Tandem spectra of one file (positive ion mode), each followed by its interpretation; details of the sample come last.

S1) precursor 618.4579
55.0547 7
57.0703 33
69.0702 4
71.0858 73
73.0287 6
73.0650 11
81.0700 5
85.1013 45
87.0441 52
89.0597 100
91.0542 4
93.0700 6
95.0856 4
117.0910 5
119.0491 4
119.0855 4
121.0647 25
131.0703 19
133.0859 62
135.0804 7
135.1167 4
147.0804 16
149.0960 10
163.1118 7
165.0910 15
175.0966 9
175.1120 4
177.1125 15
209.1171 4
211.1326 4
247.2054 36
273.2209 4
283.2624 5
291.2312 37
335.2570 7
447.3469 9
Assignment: Ion formula probably C33H64NO9+. Estimated probability 0.60. RT 436 s.
Annotated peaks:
335.2570 = C21H35O3+
291.2312 = C19H31O2+
283.2624 = C18H35O2+
247.2054 = C17H27O+
209.1171 = C12H17O3+
175.0966 = C8H15O4+
165.0910 = C10H13O2+
163.1118 = C11H15O+
149.0960 = C10H13O+
147.0804 = C10H11O+
135.1167 = C10H15+
135.0804 = C9H11O+
131.0703 = C6H11O3+
121.0647 = C8H9O+
117.0910 = C6H13O2+
93.0700 = C7H9+
91.0542 = C7H7+
87.0441 = C4H7O2+
85.1013 = C6H13+
81.0700 = C6H9+
73.0650 = C4H9O+
73.0287 = C3H5O2+
71.0858 = C5H11+
69.0702 = C5H9+
57.0703 = C4H9+
55.0547 = C4H7+

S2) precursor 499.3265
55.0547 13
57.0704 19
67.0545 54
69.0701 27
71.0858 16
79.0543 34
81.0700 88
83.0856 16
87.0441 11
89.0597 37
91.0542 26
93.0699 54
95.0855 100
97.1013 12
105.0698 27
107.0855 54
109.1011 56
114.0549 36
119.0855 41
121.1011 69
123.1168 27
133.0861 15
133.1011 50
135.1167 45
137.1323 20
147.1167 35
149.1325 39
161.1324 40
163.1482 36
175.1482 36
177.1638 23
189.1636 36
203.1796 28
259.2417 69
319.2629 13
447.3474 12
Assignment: Ion formula probably C27H47O8+. Estimated probability 0.56. RT 436 s.
Annotated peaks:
319.2629 = C21H35O2+
259.2417 = C19H31+
203.1796 = C15H23+
189.1636 = C14H21+
177.1638 = C13H21+
175.1482 = C13H19+
163.1482 = C12H19+
161.1324 = C12H17+
149.1325 = C11H17+
147.1167 = C11H15+
137.1323 = C10H17+
135.1167 = C10H15+
123.1168 = C9H15+
121.1011 = C9H13+
119.0855 = C9H11+
109.1011 = C8H13+
107.0855 = C8H11+
105.0698 = C8H9+
97.1013 = C7H13+
95.0855 = C7H11+
93.0699 = C7H9+
91.0542 = C7H7+
87.0441 = C4H7O2+
83.0856 = C6H11+
81.0700 = C6H9+
79.0543 = C6H7+
71.0858 = C5H11+
69.0701 = C5H9+
67.0545 = C5H7+
57.0704 = C4H9+
55.0547 = C4H7+

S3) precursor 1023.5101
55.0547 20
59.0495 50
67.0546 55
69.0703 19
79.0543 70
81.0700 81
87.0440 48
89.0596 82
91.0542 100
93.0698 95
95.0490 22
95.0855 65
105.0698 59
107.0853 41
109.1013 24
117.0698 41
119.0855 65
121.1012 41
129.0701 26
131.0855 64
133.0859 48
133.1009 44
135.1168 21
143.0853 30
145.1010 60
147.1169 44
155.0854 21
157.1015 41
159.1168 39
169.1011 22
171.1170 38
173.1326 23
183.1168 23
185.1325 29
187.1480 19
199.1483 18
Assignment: By mass alone: 173.1326 C13H17+, 171.1170 C13H15+, 169.1011 C13H13+, 159.1168 C12H15+, 157.1015 C12H13+, 155.0854 C12H11+, 147.1169 C11H15+, 145.1010 C11H13+, 143.0853 C11H11+, 135.1168 C10H15+, 131.0855 C10H11+, 129.0701 C10H9+, 121.1012 C9H13+, 119.0855 C9H11+, 117.0698 C9H9+, 109.1013 C8H13+, 107.0853 C8H11+, 105.0698 C8H9+, 95.0855 C7H11+, 95.0490 C6H7O+, 93.0698 C7H9+, 91.0542 C7H7+, 89.0596 C4H9O2+, 87.0440 C4H7O2+, 81.0700 C6H9+, 79.0543 C6H7+, 69.0703 C5H9+, 67.0546 C5H7+, 59.0495 C3H7O+, 55.0547 C4H7+. Commonly read as 91.0542 (benzyl or tropylium), 89.0596 (polyethylene glycol unit), though other structures fit. RT 437 s.

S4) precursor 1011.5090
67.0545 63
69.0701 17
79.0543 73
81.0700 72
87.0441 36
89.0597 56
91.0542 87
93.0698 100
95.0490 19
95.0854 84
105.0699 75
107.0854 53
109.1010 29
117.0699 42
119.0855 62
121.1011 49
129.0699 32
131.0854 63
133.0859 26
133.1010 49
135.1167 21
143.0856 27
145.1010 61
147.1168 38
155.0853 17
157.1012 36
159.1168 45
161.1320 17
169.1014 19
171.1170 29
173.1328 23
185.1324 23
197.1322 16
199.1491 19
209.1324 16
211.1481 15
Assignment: Ion formula probably C49H80NaO20+. Another ion of the same compound would help confirm this. Estimated probability 0.70. RT 437 s.
Annotated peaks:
211.1481 = C16H19+
209.1324 = C16H17+
197.1322 = C15H17+
185.1324 = C14H17+
173.1328 = C13H17+
171.1170 = C13H15+
169.1014 = C13H13+
161.1320 = C12H17+
159.1168 = C12H15+
157.1012 = C12H13+
155.0853 = C12H11+
147.1168 = C11H15+
145.1010 = C11H13+
143.0856 = C11H11+
135.1167 = C10H15+
131.0854 = C10H11+
129.0699 = C10H9+
121.1011 = C9H13+
119.0855 = C9H11+
117.0699 = C9H9+
109.1010 = C8H13+
107.0854 = C8H11+
105.0699 = C8H9+
95.0854 = C7H11+
95.0490 = C6H7O+
93.0698 = C7H9+
91.0542 = C7H7+
89.0597 = C4H9O2+
87.0441 = C4H7O2+
81.0700 = C6H9+
79.0543 = C6H7+
69.0701 = C5H9+
67.0545 = C5H7+

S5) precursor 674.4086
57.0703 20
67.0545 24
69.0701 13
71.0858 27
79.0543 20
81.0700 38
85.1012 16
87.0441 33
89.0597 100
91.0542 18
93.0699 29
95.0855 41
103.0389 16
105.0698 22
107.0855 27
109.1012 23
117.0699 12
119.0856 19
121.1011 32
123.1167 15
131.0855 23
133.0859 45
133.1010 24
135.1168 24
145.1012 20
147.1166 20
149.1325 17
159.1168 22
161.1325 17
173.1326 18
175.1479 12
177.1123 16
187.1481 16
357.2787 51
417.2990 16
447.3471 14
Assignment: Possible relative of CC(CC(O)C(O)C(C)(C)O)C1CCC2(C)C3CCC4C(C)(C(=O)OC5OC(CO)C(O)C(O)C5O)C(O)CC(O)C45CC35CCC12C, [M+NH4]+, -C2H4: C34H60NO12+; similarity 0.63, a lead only. Candidate ion formulas, none certain: C34H60NO12+, score 0.25. By mass alone: 173.1326 C13H17+, 161.1325 C12H17+, 159.1168 C12H15+, 149.1325 C11H17+, 147.1166 C11H15+, 145.1012 C11H13+, 135.1168 C10H15+, 131.0855 C10H11+, 123.1167 C9H15+, 121.1011 C9H13+, 119.0856 C9H11+, 117.0699 C9H9+, 109.1012 C8H13+, 107.0855 C8H11+, 105.0698 C8H9+, 103.0389 C4H7O3+, 95.0855 C7H11+, 93.0699 C7H9+, 91.0542 C7H7+, 89.0597 C4H9O2+, 87.0441 C4H7O2+, 85.1012 C6H13+, 81.0700 C6H9+, 79.0543 C6H7+, 71.0858 C5H11+, 69.0701 C5H9+, 67.0545 C5H7+, 57.0703 C4H9+. Commonly read as 91.0542 (benzyl or tropylium), 89.0597 (polyethylene glycol unit), though other structures fit. RT 437 s.

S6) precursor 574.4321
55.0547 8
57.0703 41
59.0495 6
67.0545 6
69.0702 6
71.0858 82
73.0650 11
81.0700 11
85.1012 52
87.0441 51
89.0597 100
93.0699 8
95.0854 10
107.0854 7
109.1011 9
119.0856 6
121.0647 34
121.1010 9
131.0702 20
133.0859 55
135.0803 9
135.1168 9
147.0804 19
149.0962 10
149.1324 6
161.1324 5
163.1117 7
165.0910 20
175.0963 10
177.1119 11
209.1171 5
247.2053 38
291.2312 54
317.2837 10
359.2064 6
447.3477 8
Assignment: Ion C31H60NO8+, likely [M+NH4]+ of C31H56O8; structure open. Estimated probability 0.76. RT 438 s.
Annotated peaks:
447.3477 = C28H47O4+
359.2064 = C18H31O7+
291.2312 = C19H31O2+
247.2053 = C17H27O+
209.1171 = C12H17O3+
175.0963 = C8H15O4+
165.0910 = C10H13O2+
163.1117 = C11H15O+
161.1324 = C12H17+
149.1324 = C11H17+
149.0962 = C10H13O+
147.0804 = C10H11O+
135.1168 = C10H15+
135.0803 = C9H11O+
131.0702 = C6H11O3+
121.1010 = C9H13+
121.0647 = C8H9O+
119.0856 = C9H11+
109.1011 = C8H13+
107.0854 = C8H11+
95.0854 = C7H11+
93.0699 = C7H9+
87.0441 = C4H7O2+
85.1012 = C6H13+
81.0700 = C6H9+
73.0650 = C4H9O+
71.0858 = C5H11+
69.0702 = C5H9+
67.0545 = C5H7+
59.0495 = C3H7O+
57.0703 = C4H9+
55.0547 = C4H7+
Ranked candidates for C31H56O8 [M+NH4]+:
CCCCCCCCCc1ccc(OCCOCCOCCOCCOCCOCCOCCOCC)cc1: 0.11
CCCCCCCCCCCc1ccc(OCCOCCOCCOCCOCCOCCOCCO)cc1 (in silico): 0.05
other: 0.84

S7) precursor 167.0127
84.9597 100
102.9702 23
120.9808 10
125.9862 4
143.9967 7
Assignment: Likely inorganic or metal-containing ion. Estimated probability 0.80. RT 438 s.

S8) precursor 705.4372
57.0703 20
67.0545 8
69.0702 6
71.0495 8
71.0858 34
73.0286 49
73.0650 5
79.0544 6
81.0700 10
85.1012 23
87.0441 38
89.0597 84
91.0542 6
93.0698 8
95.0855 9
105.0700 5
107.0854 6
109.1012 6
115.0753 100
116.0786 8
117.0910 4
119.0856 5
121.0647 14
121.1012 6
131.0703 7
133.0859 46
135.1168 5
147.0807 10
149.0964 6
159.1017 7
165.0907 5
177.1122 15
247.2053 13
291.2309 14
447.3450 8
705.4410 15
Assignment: Ion formula probably C34H66NaO13+. Estimated probability 0.81. RT 438 s.
Annotated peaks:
705.4410 = C34H66NaO13+ precursor
447.3450 = C26H48NaO4+
291.2309 = C19H31O2+
247.2053 = C17H27O+
177.1122 = C8H17O4+
165.0907 = C10H13O2+
159.1017 = C8H15O3+
149.0964 = C10H13O+
147.0807 = C10H11O+
135.1168 = C10H15+
131.0703 = C6H11O3+
121.1012 = C9H13+
121.0647 = C8H9O+
119.0856 = C9H11+
117.0910 = C6H13O2+
115.0753 = C6H11O2+
109.1012 = C8H13+
107.0854 = C8H11+
105.0700 = C8H9+
95.0855 = C7H11+
93.0698 = C7H9+
91.0542 = C7H7+
89.0597 = C4H9O2+
87.0441 = C4H7O2+
85.1012 = C6H13+
81.0700 = C6H9+
79.0544 = C6H7+
73.0650 = C4H9O+
73.0286 = C3H5O2+
71.0858 = C5H11+
71.0495 = C4H7O+
69.0702 = C5H9+
67.0545 = C5H7+
57.0703 = C4H9+
Ranked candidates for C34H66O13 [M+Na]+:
CCCCCCCCCCCCCC(=O)OCCOCCOCCOCCOCCOCCOCCOCCOCCOCC(=O)O (in silico): 0.09
CCCCCCCCCCCC(=O)OCCOCCOCCOCCOCCOCCOCCOCCOCCOCCOC(C)=O: 0.05
CCCCCCCCCC(=O)OCCOCCOCCOCCOCCOCCOCCOCCOCCOCCOC(=O)CCC: 0.03
other: 0.83

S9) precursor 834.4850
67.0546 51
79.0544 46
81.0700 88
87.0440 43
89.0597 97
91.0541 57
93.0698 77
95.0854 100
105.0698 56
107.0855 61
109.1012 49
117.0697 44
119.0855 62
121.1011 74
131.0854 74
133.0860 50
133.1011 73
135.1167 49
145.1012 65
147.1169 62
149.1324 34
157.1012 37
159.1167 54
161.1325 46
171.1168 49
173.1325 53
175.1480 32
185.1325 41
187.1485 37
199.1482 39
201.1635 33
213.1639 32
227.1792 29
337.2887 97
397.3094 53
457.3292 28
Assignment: By mass alone: 173.1325 C13H17+, 171.1168 C13H15+, 161.1325 C12H17+, 159.1167 C12H15+, 157.1012 C12H13+, 149.1324 C11H17+, 147.1169 C11H15+, 145.1012 C11H13+, 135.1167 C10H15+, 131.0854 C10H11+, 121.1011 C9H13+, 119.0855 C9H11+, 117.0697 C9H9+, 109.1012 C8H13+, 107.0855 C8H11+, 105.0698 C8H9+, 95.0854 C7H11+, 93.0698 C7H9+, 91.0541 C7H7+, 89.0597 C4H9O2+, 87.0440 C4H7O2+, 81.0700 C6H9+, 79.0544 C6H7+, 67.0546 C5H7+. Commonly read as 91.0541 (benzyl or tropylium), 89.0597 (polyethylene glycol unit), though other structures fit. RT 438 s.

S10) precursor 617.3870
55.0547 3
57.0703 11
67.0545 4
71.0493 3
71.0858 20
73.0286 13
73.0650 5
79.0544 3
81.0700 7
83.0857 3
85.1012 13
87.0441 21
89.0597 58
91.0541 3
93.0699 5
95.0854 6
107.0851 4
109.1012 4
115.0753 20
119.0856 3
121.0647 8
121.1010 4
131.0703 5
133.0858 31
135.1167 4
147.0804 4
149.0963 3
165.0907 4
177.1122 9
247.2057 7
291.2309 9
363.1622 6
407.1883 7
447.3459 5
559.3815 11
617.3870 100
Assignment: Ion C30H58NaO11+, likely [M+Na]+ of C30H58O11; structure open. Estimated probability 0.83. RT 439 s.
Annotated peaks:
617.3870 = C30H58NaO11+ precursor
407.1883 = C16H32NaO10+
363.1622 = C14H28NaO9+
291.2309 = C19H31O2+
247.2057 = C17H27O+
177.1122 = C8H17O4+
165.0907 = C10H13O2+
149.0963 = C10H13O+
147.0804 = C10H11O+
135.1167 = C10H15+
131.0703 = C6H11O3+
121.1010 = C9H13+
121.0647 = C8H9O+
119.0856 = C9H11+
115.0753 = C6H11O2+
109.1012 = C8H13+
107.0851 = C8H11+
95.0854 = C7H11+
93.0699 = C7H9+
91.0541 = C7H7+
89.0597 = C4H9O2+
87.0441 = C4H7O2+
85.1012 = C6H13+
83.0857 = C6H11+
81.0700 = C6H9+
79.0544 = C6H7+
73.0650 = C4H9O+
73.0286 = C3H5O2+
71.0858 = C5H11+
71.0493 = C4H7O+
67.0545 = C5H7+
57.0703 = C4H9+
55.0547 = C4H7+
Ranked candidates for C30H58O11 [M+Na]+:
CCCCCCCCCCCCCC(=O)OCCOCCOCCOCCOCCOCCOCCOCC(=O)O (in silico): 0.15
CCCCCCCCCCC=COCCOCCOCCOCCOCCOCCOCCOCCOCC(=O)O (in silico): 0.03
other: 0.82

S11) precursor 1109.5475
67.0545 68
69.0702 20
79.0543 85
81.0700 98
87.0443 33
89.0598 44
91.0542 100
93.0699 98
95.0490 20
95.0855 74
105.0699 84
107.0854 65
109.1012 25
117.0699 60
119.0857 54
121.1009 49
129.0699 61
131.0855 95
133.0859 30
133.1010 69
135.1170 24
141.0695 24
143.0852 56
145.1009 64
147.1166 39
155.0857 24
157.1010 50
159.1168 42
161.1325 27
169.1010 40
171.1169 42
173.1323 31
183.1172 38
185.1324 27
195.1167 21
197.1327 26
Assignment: By mass alone: 173.1323 C13H17+, 171.1169 C13H15+, 169.1010 C13H13+, 161.1325 C12H17+, 159.1168 C12H15+, 157.1010 C12H13+, 155.0857 C12H11+, 147.1166 C11H15+, 145.1009 C11H13+, 143.0852 C11H11+, 141.0695 C11H9+, 135.1170 C10H15+, 131.0855 C10H11+, 129.0699 C10H9+, 121.1009 C9H13+, 119.0857 C9H11+, 117.0699 C9H9+, 109.1012 C8H13+, 107.0854 C8H11+, 105.0699 C8H9+, 95.0855 C7H11+, 95.0490 C6H7O+, 93.0699 C7H9+, 91.0542 C7H7+, 89.0598 C4H9O2+, 87.0443 C4H7O2+, 81.0700 C6H9+, 79.0543 C6H7+, 69.0702 C5H9+, 67.0545 C5H7+. Commonly read as 91.0542 (benzyl or tropylium), 89.0598 (polyethylene glycol unit), though other structures fit. RT 440 s.

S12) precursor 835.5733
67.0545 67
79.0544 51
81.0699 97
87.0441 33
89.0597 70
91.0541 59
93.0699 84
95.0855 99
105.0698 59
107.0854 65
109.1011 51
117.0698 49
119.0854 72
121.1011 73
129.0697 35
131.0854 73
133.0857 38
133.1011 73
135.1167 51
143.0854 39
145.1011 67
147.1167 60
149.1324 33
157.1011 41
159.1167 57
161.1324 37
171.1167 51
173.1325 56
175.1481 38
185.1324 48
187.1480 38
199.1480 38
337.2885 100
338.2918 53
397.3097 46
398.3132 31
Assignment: By mass alone: 173.1325 C13H17+, 171.1167 C13H15+, 161.1324 C12H17+, 159.1167 C12H15+, 157.1011 C12H13+, 149.1324 C11H17+, 147.1167 C11H15+, 145.1011 C11H13+, 143.0854 C11H11+, 135.1167 C10H15+, 131.0854 C10H11+, 129.0697 C10H9+, 121.1011 C9H13+, 119.0854 C9H11+, 117.0698 C9H9+, 109.1011 C8H13+, 107.0854 C8H11+, 105.0698 C8H9+, 95.0855 C7H11+, 93.0699 C7H9+, 91.0541 C7H7+, 89.0597 C4H9O2+, 87.0441 C4H7O2+, 81.0699 C6H9+, 79.0544 C6H7+, 67.0545 C5H7+. Commonly read as 91.0541 (benzyl or tropylium), 89.0597 (polyethylene glycol unit), though other structures fit. RT 441 s.

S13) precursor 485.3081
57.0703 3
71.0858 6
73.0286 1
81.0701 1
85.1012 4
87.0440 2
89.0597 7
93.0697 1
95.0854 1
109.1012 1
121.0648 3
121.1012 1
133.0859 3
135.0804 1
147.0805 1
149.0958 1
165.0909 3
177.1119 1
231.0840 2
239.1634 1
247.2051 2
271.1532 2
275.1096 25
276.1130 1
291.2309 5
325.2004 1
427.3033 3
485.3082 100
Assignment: Ion C24H46NaO8+, likely [M+Na]+ of C24H46O8; structure open. Estimated probability 0.87. RT 441 s.
Annotated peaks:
485.3082 = C24H46NaO8+ precursor
275.1096 = C10H20NaO7+
271.1532 = C14H23O5+
247.2051 = C17H27O+
231.0840 = C8H16NaO6+
165.0909 = C10H13O2+
149.0958 = C10H13O+
147.0805 = C10H11O+
121.0648 = C8H9O+
95.0854 = C7H11+
89.0597 = C4H9O2+
87.0440 = C4H7O2+
85.1012 = C6H13+
81.0701 = C6H9+
71.0858 = C5H11+
57.0703 = C4H9+
Ranked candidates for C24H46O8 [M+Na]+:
CCCCCCCCCCCCCC(=O)OCCOCCOCCOCCOCC(=O)O (in silico): 0.15
other: 0.85

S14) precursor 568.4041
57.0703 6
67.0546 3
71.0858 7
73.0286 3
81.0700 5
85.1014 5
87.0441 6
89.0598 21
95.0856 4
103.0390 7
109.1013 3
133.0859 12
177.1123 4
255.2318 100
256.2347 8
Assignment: Ion formula probably C28H58NO10+. Another ion of the same compound would help confirm this. Estimated probability 0.72. RT 441 s.
Annotated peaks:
255.2318 = C16H31O2+
103.0390 = C4H7O3+
89.0598 = C4H9O2+
87.0441 = C4H7O2+
85.1014 = C6H13+
81.0700 = C6H9+
71.0858 = C5H11+
57.0703 = C4H9+

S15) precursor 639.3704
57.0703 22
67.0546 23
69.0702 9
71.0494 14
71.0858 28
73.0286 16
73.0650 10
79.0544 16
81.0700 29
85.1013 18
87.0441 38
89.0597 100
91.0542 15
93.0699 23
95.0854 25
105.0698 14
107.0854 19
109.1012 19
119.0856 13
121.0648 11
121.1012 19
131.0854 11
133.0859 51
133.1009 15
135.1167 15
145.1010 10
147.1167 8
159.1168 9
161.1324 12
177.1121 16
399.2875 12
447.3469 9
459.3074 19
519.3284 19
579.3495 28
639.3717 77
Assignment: Candidate ion formulas, none certain: C32H56NaO11+, score 0.29. Neutral losses: C2H4O2 to 579.3495, C6H12O6 to 459.3074. By mass alone: 161.1324 C12H17+, 159.1168 C12H15+, 147.1167 C11H15+, 145.1010 C11H13+, 135.1167 C10H15+, 131.0854 C10H11+, 121.1012 C9H13+, 121.0648 C8H9O+, 119.0856 C9H11+, 109.1012 C8H13+, 107.0854 C8H11+, 105.0698 C8H9+, 95.0854 C7H11+, 93.0699 C7H9+, 91.0542 C7H7+, 89.0597 C4H9O2+, 87.0441 C4H7O2+, 85.1013 C6H13+, 81.0700 C6H9+, 79.0544 C6H7+, 73.0650 C4H9O+, 73.0286 C3H5O2+, 71.0858 C5H11+, 71.0494 C4H7O+, 69.0702 C5H9+, 67.0546 C5H7+, 57.0703 C4H9+. Commonly read as 89.0597 (polyethylene glycol unit), though other structures fit. RT 441 s.

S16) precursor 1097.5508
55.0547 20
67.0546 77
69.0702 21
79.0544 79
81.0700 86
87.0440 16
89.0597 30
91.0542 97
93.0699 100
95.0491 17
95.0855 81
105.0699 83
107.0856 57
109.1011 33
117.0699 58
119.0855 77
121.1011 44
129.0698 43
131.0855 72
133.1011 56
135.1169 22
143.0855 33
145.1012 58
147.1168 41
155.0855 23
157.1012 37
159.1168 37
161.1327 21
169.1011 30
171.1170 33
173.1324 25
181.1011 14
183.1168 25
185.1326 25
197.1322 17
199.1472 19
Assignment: By mass alone: 173.1324 C13H17+, 171.1170 C13H15+, 169.1011 C13H13+, 161.1327 C12H17+, 159.1168 C12H15+, 157.1012 C12H13+, 155.0855 C12H11+, 147.1168 C11H15+, 145.1012 C11H13+, 143.0855 C11H11+, 135.1169 C10H15+, 131.0855 C10H11+, 129.0698 C10H9+, 121.1011 C9H13+, 119.0855 C9H11+, 117.0699 C9H9+, 109.1011 C8H13+, 107.0856 C8H11+, 105.0699 C8H9+, 95.0855 C7H11+, 95.0491 C6H7O+, 93.0699 C7H9+, 91.0542 C7H7+, 89.0597 C4H9O2+, 87.0440 C4H7O2+, 81.0700 C6H9+, 79.0544 C6H7+, 69.0702 C5H9+, 67.0546 C5H7+, 55.0547 C4H7+. Commonly read as 91.0542 (benzyl or tropylium), 89.0597 (polyethylene glycol unit), though other structures fit. RT 442 s.

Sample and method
Source: Homo sapiens
Instrument: Q Exactive
Study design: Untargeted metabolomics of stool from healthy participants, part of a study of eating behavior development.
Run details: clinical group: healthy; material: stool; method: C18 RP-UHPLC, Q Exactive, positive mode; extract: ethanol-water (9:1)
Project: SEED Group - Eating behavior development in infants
